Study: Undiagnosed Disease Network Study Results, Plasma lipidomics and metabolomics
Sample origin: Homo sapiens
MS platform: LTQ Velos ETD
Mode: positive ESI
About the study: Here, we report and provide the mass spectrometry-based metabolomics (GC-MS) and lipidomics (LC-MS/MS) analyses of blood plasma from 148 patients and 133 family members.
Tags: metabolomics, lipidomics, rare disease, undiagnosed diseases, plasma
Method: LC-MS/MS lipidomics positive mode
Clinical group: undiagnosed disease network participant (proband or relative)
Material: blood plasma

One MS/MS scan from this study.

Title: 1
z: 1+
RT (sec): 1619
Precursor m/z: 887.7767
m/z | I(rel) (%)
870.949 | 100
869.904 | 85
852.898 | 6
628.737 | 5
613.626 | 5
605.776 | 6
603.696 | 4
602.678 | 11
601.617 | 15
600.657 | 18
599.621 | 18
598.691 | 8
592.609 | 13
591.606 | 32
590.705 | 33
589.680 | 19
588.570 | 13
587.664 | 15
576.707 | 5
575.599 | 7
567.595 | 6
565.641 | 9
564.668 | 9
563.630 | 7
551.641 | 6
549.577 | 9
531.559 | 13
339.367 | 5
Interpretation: Ion formula probably C55H103N2O6+. Another ion of the same compound would help confirm this.
